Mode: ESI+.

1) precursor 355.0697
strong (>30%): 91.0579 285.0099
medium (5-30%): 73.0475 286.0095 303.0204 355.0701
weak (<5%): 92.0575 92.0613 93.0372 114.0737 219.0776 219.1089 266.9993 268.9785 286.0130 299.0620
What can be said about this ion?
Reads as siloxane background ion. It comes off at 39.3 min.

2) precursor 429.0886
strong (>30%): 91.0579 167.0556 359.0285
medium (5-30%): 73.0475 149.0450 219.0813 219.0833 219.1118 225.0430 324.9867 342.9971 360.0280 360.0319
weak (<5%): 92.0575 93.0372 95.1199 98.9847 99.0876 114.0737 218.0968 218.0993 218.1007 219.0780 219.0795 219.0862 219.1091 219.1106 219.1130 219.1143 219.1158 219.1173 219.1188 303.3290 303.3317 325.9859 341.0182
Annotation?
Reads as siloxane background ion. It comes off at 39.5 min.

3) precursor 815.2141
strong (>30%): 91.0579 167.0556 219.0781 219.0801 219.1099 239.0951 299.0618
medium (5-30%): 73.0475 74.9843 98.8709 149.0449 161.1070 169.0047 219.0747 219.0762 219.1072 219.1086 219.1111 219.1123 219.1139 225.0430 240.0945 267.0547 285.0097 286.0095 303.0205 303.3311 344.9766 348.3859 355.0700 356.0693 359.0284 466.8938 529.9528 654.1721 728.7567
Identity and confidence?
Reads as siloxane background ion. A better scan would help confirm this. It comes off at 39.6 min.

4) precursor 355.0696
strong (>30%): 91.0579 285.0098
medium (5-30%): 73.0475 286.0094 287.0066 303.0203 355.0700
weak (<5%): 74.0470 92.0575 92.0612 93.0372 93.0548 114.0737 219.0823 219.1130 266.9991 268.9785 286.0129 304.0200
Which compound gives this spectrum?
Reads as siloxane background ion. It comes off at 39.7 min.

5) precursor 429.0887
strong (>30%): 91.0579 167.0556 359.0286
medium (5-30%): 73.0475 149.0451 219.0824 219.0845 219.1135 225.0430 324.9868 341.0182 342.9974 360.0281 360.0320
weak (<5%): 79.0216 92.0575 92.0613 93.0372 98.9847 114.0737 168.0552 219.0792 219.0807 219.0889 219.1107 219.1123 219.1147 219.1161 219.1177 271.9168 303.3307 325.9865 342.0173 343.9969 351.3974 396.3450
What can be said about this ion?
Reads as siloxane background ion. It comes off at 40.0 min.

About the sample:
Source: Vipera
Mass spectrometer: Q Exactive HF
Preparation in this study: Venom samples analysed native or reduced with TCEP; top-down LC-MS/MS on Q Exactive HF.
Sample: material: venom; treatment: native (not reduced)
Study: Top-down venomics of 12 turkish viper species
